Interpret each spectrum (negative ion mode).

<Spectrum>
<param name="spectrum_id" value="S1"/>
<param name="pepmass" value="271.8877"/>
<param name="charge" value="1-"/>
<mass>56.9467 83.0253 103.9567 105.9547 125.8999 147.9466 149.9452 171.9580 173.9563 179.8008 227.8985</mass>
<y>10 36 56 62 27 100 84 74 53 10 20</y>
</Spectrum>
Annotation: Reads as inorganic or metal-containing ion. RT = 292 s CE 77.

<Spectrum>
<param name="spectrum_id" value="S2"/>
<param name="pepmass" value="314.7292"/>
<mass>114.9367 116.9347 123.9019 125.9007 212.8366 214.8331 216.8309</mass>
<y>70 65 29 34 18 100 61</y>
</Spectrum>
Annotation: Reads as inorganic or metal-containing ion. RT = 296 s CE 77.

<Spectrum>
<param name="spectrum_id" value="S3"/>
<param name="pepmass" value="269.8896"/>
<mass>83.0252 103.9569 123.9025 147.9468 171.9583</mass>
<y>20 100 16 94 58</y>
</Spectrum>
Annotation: Reads as inorganic or metal-containing ion. RT = 299 s CE 77.

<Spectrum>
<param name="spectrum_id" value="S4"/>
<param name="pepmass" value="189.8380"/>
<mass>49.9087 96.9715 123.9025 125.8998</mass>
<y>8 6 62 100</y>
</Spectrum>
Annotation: Reads as inorganic or metal-containing ion. RT = 304 s CE 77.

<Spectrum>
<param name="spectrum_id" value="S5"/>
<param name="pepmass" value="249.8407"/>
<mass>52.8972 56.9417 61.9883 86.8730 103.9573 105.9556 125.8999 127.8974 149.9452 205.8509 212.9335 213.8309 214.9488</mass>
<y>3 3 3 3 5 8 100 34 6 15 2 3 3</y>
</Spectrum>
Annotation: Reads as inorganic or metal-containing ion. RT = 306 s CE 77.

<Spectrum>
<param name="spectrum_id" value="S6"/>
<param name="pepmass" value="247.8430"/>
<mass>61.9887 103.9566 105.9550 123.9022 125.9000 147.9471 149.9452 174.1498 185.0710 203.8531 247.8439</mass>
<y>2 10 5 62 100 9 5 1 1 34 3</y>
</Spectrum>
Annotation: Reads as inorganic or metal-containing ion. RT = 307 s CE 77.

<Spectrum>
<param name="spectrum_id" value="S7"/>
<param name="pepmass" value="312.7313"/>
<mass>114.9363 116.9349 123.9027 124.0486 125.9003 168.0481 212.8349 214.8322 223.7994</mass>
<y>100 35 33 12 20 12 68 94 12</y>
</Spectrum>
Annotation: Reads as inorganic or metal-containing ion. RT = 309 s CE 77.

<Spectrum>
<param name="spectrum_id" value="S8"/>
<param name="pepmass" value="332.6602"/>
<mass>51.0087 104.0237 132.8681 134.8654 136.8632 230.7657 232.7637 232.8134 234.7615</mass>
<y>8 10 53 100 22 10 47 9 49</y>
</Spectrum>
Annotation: Reads as inorganic or metal-containing ion. RT = 309 s CE 77.

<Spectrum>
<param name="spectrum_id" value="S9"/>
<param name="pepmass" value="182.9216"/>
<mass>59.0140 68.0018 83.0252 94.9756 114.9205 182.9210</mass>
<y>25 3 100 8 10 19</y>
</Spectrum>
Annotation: Formula: undetermined. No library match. RT = 312 s CE 77.

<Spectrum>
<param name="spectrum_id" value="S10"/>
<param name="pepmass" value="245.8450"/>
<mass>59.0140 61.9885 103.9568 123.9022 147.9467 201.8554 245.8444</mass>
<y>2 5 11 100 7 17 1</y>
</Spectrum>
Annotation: Reads as inorganic or metal-containing ion. RT = 313 s CE 77.

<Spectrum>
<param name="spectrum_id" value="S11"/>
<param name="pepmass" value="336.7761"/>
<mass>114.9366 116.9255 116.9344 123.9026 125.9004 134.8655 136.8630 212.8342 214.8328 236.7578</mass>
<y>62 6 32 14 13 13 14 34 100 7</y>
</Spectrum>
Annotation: Reads as inorganic or metal-containing ion. RT = 318 s CE 77.

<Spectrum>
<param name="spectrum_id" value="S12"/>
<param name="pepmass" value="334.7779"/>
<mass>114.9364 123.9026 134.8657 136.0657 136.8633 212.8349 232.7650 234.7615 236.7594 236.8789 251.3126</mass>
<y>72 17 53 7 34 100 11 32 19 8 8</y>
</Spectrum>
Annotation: Reads as inorganic or metal-containing ion. RT = 319 s CE 77.

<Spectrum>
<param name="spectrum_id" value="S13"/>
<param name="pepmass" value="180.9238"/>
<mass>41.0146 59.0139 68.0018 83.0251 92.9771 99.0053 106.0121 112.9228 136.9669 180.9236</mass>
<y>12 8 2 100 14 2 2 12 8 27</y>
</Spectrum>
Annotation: Formula: undetermined. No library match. RT = 319 s CE 77.

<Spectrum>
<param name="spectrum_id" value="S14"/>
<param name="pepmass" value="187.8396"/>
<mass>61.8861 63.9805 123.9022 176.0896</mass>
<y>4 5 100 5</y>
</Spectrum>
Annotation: Reads as inorganic or metal-containing ion. RT = 320 s CE 77.

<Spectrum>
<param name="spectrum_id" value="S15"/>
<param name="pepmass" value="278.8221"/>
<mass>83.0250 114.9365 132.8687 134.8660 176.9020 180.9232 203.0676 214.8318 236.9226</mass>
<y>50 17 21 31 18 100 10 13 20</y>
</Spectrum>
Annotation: Reads as inorganic or metal-containing ion. RT = 322 s CE 77.

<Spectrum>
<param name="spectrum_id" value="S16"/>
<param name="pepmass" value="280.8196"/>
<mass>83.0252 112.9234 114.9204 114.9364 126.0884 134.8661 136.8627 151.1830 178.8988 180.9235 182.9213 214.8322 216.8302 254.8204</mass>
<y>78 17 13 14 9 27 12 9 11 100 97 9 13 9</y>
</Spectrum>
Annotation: Reads as inorganic or metal-containing ion. RT = 325 s CE 77.

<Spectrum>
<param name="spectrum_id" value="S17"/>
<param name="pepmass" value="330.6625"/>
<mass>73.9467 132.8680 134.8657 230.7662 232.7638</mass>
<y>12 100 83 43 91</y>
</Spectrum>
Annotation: Reads as inorganic or metal-containing ion. RT = 326 s CE 77.

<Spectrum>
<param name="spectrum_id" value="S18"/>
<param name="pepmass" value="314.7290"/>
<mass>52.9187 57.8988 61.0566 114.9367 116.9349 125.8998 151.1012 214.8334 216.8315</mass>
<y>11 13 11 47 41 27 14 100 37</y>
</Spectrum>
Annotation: Reads as inorganic or metal-containing ion. RT = 328 s CE 77.

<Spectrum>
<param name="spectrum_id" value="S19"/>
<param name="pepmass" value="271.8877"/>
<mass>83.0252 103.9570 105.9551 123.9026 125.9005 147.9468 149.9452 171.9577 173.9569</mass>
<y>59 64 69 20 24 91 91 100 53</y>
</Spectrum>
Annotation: Reads as inorganic or metal-containing ion. RT = 329 s CE 77.

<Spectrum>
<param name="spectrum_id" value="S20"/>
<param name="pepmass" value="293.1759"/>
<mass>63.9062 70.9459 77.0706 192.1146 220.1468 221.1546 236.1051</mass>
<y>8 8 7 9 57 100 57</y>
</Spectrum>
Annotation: Ranked ion formulas (unconfirmed): C17H25O4-, score 0.85. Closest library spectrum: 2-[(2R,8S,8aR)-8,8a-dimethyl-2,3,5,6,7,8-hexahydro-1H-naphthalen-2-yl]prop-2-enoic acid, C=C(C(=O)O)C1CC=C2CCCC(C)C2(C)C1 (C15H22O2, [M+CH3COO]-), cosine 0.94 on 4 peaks; too weak to name it. RT = 331 s CE 77.

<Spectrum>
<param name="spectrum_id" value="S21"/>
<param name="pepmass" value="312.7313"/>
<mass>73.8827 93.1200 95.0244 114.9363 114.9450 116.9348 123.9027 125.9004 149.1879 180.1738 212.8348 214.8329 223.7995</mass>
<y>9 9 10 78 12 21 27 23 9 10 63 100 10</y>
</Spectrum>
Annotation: Reads as inorganic or metal-containing ion. RT = 336 s CE 77.

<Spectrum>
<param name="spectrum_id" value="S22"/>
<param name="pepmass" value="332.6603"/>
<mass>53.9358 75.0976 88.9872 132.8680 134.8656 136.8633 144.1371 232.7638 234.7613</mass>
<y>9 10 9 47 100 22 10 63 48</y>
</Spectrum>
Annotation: Reads as inorganic or metal-containing ion. RT = 337 s CE 77.

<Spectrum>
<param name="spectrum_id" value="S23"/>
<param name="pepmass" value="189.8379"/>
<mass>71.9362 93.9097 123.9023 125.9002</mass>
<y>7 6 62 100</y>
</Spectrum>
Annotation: Reads as inorganic or metal-containing ion. RT = 337 s CE 77.

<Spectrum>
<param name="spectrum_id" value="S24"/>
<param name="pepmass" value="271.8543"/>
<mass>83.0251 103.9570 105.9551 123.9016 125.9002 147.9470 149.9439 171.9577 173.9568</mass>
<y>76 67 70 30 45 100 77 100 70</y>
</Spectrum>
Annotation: Reads as inorganic or metal-containing ion. The spectrum may be mixed. RT = 337 s CE 77.

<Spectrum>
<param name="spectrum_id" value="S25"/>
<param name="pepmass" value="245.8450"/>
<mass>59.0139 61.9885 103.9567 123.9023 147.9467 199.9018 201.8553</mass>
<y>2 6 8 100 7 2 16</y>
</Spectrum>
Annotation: Reads as inorganic or metal-containing ion. RT = 339 s CE 77.

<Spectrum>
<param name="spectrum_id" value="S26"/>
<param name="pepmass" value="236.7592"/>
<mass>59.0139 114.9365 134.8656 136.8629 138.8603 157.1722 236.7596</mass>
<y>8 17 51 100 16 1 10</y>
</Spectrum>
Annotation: Reads as inorganic or metal-containing ion. RT = 340 s CE 77.

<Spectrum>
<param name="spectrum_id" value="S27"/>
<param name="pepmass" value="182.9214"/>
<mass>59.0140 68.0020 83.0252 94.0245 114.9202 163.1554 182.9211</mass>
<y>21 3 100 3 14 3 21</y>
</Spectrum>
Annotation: Formula: undetermined. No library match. RT = 342 s CE 77.

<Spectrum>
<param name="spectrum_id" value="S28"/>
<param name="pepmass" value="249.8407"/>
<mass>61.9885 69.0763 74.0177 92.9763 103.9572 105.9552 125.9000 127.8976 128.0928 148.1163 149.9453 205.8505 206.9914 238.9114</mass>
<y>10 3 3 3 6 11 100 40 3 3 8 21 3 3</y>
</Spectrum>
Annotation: Reads as inorganic or metal-containing ion. RT = 351 s CE 77.

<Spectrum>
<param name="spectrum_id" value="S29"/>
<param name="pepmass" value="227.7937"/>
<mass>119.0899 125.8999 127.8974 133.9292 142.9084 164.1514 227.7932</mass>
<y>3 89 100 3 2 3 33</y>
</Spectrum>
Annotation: Reads as inorganic or metal-containing ion. RT = 353 s CE 77.

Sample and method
MS platform: Thermo Orbitrap Exploris 240
Run type: blank
Sample metadata: material: Bacterial cells
Data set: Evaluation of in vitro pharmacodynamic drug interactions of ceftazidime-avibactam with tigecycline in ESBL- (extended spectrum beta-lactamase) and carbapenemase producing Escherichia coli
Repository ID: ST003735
